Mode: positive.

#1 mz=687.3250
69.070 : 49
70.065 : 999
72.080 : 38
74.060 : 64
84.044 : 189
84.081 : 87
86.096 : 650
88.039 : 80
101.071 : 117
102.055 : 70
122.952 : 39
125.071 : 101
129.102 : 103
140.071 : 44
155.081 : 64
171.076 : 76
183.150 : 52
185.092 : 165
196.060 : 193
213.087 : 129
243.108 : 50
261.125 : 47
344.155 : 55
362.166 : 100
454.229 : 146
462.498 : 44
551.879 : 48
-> By mass alone: 171.076 C7H11N2O3+, 155.081 C7H11N2O2+, 129.102 C6H13N2O+, 125.071 C6H9N2O+, 102.055 C4H8NO2+, 101.071 C4H9N2O+, 88.039 C3H6NO2+, 86.096 C5H12N+, 84.081 C5H10N+, 84.044 C4H6NO+, 74.060 C3H8NO+, 70.065 C4H8N+. Often a marker: 86.096 (leucine or isoleucine immonium), 84.044 (glutamate or glutamine fragment), 70.065 (proline immonium); isomers are possible. Formula: undetermined. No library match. tR 191 s.

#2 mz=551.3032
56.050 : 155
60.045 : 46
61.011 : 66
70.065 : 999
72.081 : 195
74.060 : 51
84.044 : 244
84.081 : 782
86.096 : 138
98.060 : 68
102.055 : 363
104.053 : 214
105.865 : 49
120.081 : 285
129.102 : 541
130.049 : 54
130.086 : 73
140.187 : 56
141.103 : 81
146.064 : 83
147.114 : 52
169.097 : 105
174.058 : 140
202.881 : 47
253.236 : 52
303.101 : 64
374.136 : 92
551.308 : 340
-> By mass alone: 169.097 C8H13N2O2+, 141.103 C7H13N2O+, 130.086 C6H12NO2+, 130.049 C5H8NO3+, 129.102 C6H13N2O+, 120.081 C8H10N+, 102.055 C4H8NO2+, 98.060 C5H8NO+, 86.096 C5H12N+, 84.081 C5H10N+, 84.044 C4H6NO+, 74.060 C3H8NO+, 72.081 C4H10N+, 70.065 C4H8N+, 56.050 C3H6N+. Often a marker: 120.081 (phenylalanine immonium), 84.081 (lysine or pipecolate immonium), 84.044 (glutamate or glutamine fragment); isomers are possible. Formula: undetermined. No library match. tR 199 s.

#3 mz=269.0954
58.995 : 102 <C2H3S+>
72.081 : 57 <C4H10N+>
76.021 : 432 <C2H6NS+>
103.054 : 42 <C8H7+>
115.094 : 21
120.081 : 999 <C8H10N+>
166.086 : 588 <C9H12NO2+>
178.069 : 30
206.064 : 208 <C11H12NOS+ loss of CH5NO2>
223.090 : 108 <C11H15N2OS+ loss of CH2O2>
252.070 : 65
257.936 : 26
269.096 : 99 <precursor>
-> [M+H]+ of C12H16N2O3S; probably Cysteinyl-phenylalanine, NC(CS)C(=O)NC(Cc1ccccc1)C(=O)O or a near isomer. Class: Carboxylic acids and derivatives. tR 198 s.
Chance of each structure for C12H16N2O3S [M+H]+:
Cysteinyl-phenylalanine, NC(CS)C(=O)NC(Cc1ccccc1)C(=O)O 78%
not listed 22%

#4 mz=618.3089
60.045 : 69 <C2H6NO+>
70.065 : 144 <C4H8N+>
72.081 : 346 <C4H10N+>
84.044 : 285 <C4H6NO+>
84.081 : 50 <C5H10N+>
86.096 : 50 <C5H12N+>
88.039 : 687 <C3H6NO2+>
98.024 : 83 <C4H4NO2+>
101.071 : 59 <C4H9N2O+>
115.050 : 133 <C4H7N2O2+>
118.086 : 73 <C5H12NO2+>
129.066 : 93 <C5H9N2O2+>
133.061 : 999 <C4H9N2O3+>
143.118 : 101 <C7H15N2O+>
159.113 : 56 <C7H15N2O2+>
181.061 : 76 <C8H9N2O3+>
184.071 : 53 <C7H10N3O3+>
205.118 : 112 <C8H17N2O4+>
209.055 : 91 <C9H9N2O4+>
210.040 : 63
216.097 : 67 <C8H14N3O4+>
226.082 : 109 <C9H12N3O4+>
227.066 : 213 <C9H11N2O5+>
244.092 : 914 <C9H14N3O5+>
315.130 : 866
386.203 : 150
414.197 : 334
501.233 : 52
-> C25H44N7O11+; most likely C25H43N7O11 as [M+H]+. No structure assigned. Class: Carboxylic acids and derivatives. tR 212 s.
Chance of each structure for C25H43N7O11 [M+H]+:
CC(NC(=O)C(CCC(N)=O)NC(=O)C(N)CC(=O)O)C(=O)NC(C(=O)NC(CO)C(=O)NC(C(=O)O)C(C)C)C(C)C (in silico) 15%
not listed 85%

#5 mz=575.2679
56.049 : 47 <C3H6N+>
70.065 : 999 <C4H8N+>
72.081 : 83 <C4H10N+>
84.045 : 205 <C4H6NO+>
84.081 : 265 <C5H10N+>
86.096 : 388 <C5H12N+>
89.071 : 348 <C3H9N2O+>
101.071 : 58 <C4H9N2O+>
110.071 : 48 <C5H8N3+>
129.103 : 209 <C6H13N2O+>
132.102 : 139 <C6H14NO2+>
136.075 : 54 <C8H10NO+>
141.104 : 55
155.082 : 86 <C7H11N2O2+>
166.050 : 117 <C8H8NO3+>
169.097 : 55 <C8H13N2O2+>
183.076 : 181 <C8H11N2O3+>
200.103 : 296 <C8H14N3O3+>
239.181 : 57
244.130 : 52 <C10H18N3O4+>
245.080 : 62 <C14H13O4+>
258.927 : 47
329.146 : 112 <C13H21N4O6+>
357.007 : 54
376.171 : 117 <C15H26N3O8+>
461.794 : 74
519.849 : 53
535.105 : 55
-> Ion formula probably C23H39N6O11+. tR 198 s.

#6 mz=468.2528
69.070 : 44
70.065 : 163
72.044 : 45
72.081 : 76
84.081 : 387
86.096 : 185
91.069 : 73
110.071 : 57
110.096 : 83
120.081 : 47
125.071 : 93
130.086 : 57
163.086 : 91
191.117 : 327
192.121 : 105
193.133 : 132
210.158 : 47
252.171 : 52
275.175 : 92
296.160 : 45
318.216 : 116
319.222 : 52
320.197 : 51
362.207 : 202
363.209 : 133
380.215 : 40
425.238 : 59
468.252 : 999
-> By mass alone: 130.086 C6H12NO2+, 125.071 C6H9N2O+, 120.081 C8H10N+, 110.096 C7H12N+, 110.071 C5H8N3+, 86.096 C5H12N+, 84.081 C5H10N+, 72.081 C4H10N+, 72.044 C3H6NO+, 70.065 C4H8N+, 69.070 C5H9+. Often a marker: 86.096 (leucine or isoleucine immonium), 84.081 (lysine or pipecolate immonium), 70.065 (proline immonium); isomers are possible. Ranked ion formulas (unconfirmed): C23H38N3O5S+ (88% of fragment height). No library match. tR 203 s.

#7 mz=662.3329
54.914 : 47
70.065 : 999 <C4H8N+>
74.060 : 55 <C3H8NO+>
75.056 : 49 <C2H7N2O+>
84.044 : 335 <C4H6NO+>
84.081 : 449 <C5H10N+>
86.096 : 346 <C5H12N+>
101.071 : 56 <C4H9N2O+>
102.055 : 225 <C4H8NO2+>
106.050 : 98 <C3H8NO3+>
110.071 : 158 <C5H8N3+>
125.071 : 108 <C6H9N2O+>
129.102 : 326 <C6H13N2O+>
141.102 : 124 <C7H13N2O+>
169.097 : 161 <C8H13N2O2+>
186.087 : 67 <C7H12N3O3+>
195.114 : 97
240.134 : 126 <C11H18N3O3+>
241.081 : 164 <C10H13N2O5+>
266.151 : 72
330.128 : 141
489.109 : 70
-> Ion formula probably C27H48N7O12+. This scan alone may not settle the call. tR 204 s.
Chance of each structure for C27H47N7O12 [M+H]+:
CC(C)C(NC(=O)C(CCC(=O)O)NC(=O)C(NC(=O)C(NC(=O)C(NC(=O)C(N)CC(N)=O)C(C)C)C(C)O)C(C)O)C(=O)O (in silico) 12%
not listed 88%

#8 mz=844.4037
57.028 : 63
69.994 : 58
70.065 : 999 <C4H8N+>
73.032 : 59
74.060 : 75 <C3H8NO+>
84.044 : 300 <C4H6NO+>
84.081 : 143 <C5H10N+>
91.068 : 112
102.055 : 518 <C4H8NO2+>
112.039 : 145 <C5H6NO2+>
130.050 : 228 <C5H8NO3+>
147.076 : 156 <C5H11N2O3+>
167.081 : 110 <C8H11N2O2+>
169.134 : 455 <C9H17N2O+>
195.077 : 197 <C9H11N2O3+>
197.129 : 127 <C10H17N2O2+>
213.085 : 149 <C7H11N5O3+•>
218.113 : 73 <C8H16N3O4+>
241.081 : 110 <C10H13N2O5+>
268.166 : 176 <C13H22N3O3+>
342.128 : 260
391.198 : 88
413.165 : 232
414.234 : 870
431.175 : 188
452.787 : 76
488.344 : 83
528.225 : 90 <C17H34N7O12+>
-> C35H58N9O15+; most likely C35H57N9O15 as [M+H]+. No structure assigned. tR 210 s.

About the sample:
Organism: Mus musculus
MS platform: Q Exactive
Study design: Mice with a knockout of the bile acid conjugating enzyme BAAT (Baat) were compared with heterozygous and wild type littermates. Tissues, serum and longitudinal feces were profiled by untargeted LC-MS/MS to study bile acid conjugation and metabolome changes, including an antibiotic experiment.
Sample: material: ileum; genotype: wild type; extract: 70% methanol
Project: BAAT knockout mouse metabolome
Keywords: Mouse, bile acid, BAAT
Accession: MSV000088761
